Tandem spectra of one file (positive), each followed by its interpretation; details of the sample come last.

{"spectrum": "S1", "parent_mz": 389.2672, "peak_list": {"389.266": [38, "precursor"],"372.258": 24,"371.258": [100, "C24H35O3+ loss of H2O"],"349.139": 9}}
-> Best ion formula, uncertain: C24H37O4+. This scan alone may not settle the call. Estimated probability 0.70. Eluted at 493 s.

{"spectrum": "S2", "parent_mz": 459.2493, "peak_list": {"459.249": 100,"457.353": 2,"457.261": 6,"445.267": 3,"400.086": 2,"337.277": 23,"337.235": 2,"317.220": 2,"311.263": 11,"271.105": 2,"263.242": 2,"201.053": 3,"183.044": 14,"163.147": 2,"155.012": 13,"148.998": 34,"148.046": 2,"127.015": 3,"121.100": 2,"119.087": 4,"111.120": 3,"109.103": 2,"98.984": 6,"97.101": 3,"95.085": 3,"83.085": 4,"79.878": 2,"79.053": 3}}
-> Low-mass fragments fit 121.100 C9H13+, 97.101 C7H13+, 95.085 C7H11+, 83.085 C6H11+. No formula scored well. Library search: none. Eluted at 494 s.

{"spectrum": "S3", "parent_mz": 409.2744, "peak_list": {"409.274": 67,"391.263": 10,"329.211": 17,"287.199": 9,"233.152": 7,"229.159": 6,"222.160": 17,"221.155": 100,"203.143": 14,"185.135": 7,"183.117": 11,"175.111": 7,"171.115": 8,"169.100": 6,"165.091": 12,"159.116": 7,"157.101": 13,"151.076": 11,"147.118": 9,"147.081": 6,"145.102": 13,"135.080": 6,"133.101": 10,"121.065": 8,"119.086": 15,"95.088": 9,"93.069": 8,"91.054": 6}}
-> Composition C27H37O3+; not identified further. Eluted at 492 s.

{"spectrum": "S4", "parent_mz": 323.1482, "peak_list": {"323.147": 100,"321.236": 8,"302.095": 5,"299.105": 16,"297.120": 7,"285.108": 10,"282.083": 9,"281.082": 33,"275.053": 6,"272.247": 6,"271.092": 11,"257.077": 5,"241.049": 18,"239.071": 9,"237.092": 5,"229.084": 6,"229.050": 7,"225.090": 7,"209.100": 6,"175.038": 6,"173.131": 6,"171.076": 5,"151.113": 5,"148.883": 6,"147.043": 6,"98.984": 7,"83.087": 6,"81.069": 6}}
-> Low-mass fragments fit 171.076 C7H11N2O3+, 81.069 C6H9+. No formula scored well. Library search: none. Eluted at 505 s.

{"spectrum": "S5", "parent_mz": 389.2664, "peak_list": {"389.265": [28, "precursor"],"372.260": 24,"371.255": [100, "C22H36NaO3+ loss of H2O"],"349.141": 11}}
-> Likely formula C22H38O4 ([M+Na]+, ion C22H38NaO4+). Estimated probability 0.87. Eluted at 491 s.

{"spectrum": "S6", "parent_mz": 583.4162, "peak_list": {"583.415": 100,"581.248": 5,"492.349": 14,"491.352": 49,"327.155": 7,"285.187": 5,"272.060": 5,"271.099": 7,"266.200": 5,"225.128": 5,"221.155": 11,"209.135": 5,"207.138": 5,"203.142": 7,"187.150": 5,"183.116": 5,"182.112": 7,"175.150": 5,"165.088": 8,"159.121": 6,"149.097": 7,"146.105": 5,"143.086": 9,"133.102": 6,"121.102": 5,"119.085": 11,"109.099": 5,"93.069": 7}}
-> Best ion formula, uncertain: C40H55O3+. This scan alone may not settle the call. Eluted at 494 s.

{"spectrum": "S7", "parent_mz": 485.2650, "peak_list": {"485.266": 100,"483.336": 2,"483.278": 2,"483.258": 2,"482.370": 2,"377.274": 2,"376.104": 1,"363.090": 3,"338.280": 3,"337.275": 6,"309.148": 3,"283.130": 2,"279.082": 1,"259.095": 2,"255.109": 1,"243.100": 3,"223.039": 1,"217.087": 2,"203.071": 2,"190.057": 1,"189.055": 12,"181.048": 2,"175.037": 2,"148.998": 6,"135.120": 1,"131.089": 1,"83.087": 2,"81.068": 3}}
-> Best ion formula, uncertain: C27H37N2O6+. This scan alone may not settle the call. Eluted at 500 s.

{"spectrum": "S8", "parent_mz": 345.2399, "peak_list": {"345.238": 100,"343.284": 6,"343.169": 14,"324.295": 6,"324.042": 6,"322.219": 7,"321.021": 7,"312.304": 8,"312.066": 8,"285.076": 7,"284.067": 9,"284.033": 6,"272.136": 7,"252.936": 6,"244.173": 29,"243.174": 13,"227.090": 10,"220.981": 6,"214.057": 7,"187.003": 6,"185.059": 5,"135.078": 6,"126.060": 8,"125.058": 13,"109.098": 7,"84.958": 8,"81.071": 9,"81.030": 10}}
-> Best ion formula, uncertain: C20H34NaO3+. This scan alone may not settle the call. Eluted at 504 s.

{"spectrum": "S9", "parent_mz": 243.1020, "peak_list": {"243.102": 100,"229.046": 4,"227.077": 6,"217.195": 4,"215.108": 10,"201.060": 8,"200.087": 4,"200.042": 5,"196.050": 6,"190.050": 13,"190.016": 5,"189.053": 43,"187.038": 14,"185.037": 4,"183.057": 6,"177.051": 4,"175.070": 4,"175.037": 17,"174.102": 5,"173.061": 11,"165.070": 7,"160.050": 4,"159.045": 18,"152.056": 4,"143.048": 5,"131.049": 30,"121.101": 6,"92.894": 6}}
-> Composition C15H15O3+; not identified further. Eluted at 506 s.

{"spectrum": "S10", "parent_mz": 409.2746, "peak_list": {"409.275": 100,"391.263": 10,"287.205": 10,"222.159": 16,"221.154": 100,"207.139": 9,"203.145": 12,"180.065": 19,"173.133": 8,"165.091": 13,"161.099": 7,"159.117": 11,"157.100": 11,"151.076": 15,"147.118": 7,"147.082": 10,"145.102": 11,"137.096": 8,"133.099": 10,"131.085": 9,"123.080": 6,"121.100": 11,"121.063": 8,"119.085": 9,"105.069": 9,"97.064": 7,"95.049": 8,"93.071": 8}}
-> Likely formula C27H36O3 ([M+H]+, ion C27H37O3+). Eluted at 494 s.

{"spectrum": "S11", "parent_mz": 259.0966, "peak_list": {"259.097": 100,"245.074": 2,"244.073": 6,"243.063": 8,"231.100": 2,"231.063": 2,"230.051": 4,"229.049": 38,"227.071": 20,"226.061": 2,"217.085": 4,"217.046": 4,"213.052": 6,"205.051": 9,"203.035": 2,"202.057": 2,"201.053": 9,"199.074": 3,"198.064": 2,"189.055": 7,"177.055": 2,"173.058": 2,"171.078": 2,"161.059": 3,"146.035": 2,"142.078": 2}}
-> Best ion formula, uncertain: C15H15O4+. Another ion of the same compound would help confirm this. Eluted at 497 s.

{"spectrum": "S12", "parent_mz": 445.2712, "peak_list": {"443.332": 18,"443.281": 5,"263.233": 5,"183.042": [100, "C5H12O5P+"],"155.010": [31, "C3H8O5P+"],"151.075": [4, "C9H11O2+"],"98.987": 10}}
-> Best ion formula, uncertain: C23H42O6P+. Another ion of the same compound would help confirm this. Estimated probability 0.57. Eluted at 498 s.

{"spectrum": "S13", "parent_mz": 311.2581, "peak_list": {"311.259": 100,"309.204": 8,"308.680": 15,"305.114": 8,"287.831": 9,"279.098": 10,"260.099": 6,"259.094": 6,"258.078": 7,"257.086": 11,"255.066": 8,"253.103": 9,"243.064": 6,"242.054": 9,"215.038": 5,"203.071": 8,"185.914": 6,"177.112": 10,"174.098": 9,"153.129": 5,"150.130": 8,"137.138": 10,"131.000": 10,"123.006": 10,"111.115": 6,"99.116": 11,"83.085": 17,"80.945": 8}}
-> Composition C19H35O3+; not identified further. Eluted at 497 s.

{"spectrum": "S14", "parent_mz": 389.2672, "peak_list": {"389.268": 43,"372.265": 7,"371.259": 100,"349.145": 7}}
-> Best ion formula, uncertain: C24H37O4+. This scan alone may not settle the call. Eluted at 492 s.

{"spectrum": "S15", "parent_mz": 653.2974, "peak_list": {"653.297": [74, "precursor"],"638.270": 8,"629.266": 8,"624.290": 6,"599.245": 6,"598.235": 23,"597.235": [100, "C33H33N4O7+ loss of C4H8"],"594.282": 10,"593.278": 16,"570.240": 16,"569.246": 24,"569.203": [7, "C31H29N4O7+ loss of C6H12"],"496.176": [10, "C30H26NO6+"],"482.154": 11,"481.152": [30, "C29H23NO6+•"],"470.187": 8,"469.183": [20, "C24H27N3O7+•"],"468.173": 21,"467.171": [26, "C27H23N4O4+"],"463.213": [8, "C29H27N4O2+"],"453.153": [19, "C26H21N4O4+"],"452.149": [10, "C28H22NO5+"],"449.198": 7,"442.194": 12,"441.194": [25, "C31H25N2O+"],"439.136": [17, "C22H21N3O7+•"],"425.163": 6,"425.121": 7}}
-> Likely formula C37H40N4O7 ([M+H]+, ion C37H41N4O7+). Estimated probability 0.74. Eluted at 506 s.

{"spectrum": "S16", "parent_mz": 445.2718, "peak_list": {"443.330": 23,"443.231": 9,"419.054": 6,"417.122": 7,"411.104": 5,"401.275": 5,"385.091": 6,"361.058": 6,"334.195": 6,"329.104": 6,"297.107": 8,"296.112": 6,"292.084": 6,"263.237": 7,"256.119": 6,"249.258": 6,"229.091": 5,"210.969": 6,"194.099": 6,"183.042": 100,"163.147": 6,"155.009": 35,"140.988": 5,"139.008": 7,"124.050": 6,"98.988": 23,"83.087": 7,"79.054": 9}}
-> Low-mass fragments fit 163.147 C12H19+, 79.054 C6H7+. No formula scored well. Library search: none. Eluted at 499 s.

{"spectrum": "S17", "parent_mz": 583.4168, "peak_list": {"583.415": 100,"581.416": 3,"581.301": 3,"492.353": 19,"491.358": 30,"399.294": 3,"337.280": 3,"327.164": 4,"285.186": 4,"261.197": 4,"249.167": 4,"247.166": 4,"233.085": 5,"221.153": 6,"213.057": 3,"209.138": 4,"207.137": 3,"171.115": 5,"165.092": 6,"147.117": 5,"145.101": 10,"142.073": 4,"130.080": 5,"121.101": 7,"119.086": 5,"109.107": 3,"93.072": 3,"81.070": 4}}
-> Best ion formula, uncertain: C40H55O3+. This scan alone may not settle the call. Eluted at 493 s.

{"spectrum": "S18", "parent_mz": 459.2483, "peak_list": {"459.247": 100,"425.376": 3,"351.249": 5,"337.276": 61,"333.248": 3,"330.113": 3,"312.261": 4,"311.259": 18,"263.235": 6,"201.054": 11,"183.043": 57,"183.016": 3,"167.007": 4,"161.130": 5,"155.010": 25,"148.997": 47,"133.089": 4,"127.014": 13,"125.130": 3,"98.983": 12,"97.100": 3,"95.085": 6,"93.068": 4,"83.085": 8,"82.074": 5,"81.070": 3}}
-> Best ion formula, uncertain: C21H41NaO7P+. This scan alone may not settle the call. Eluted at 495 s.

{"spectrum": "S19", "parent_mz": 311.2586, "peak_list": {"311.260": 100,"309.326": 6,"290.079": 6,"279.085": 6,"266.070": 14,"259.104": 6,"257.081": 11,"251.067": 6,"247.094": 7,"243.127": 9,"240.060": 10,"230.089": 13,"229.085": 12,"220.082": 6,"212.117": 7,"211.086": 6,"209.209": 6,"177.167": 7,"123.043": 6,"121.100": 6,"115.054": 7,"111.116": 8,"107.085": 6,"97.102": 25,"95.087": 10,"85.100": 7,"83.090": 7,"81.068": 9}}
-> Low-mass fragments fit 121.100 C9H13+, 111.116 C8H15+, 107.085 C8H11+. No formula scored well. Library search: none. Eluted at 493 s.

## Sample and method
Organism: Citrus sinensis
MS platform: maXis 4G
Preparation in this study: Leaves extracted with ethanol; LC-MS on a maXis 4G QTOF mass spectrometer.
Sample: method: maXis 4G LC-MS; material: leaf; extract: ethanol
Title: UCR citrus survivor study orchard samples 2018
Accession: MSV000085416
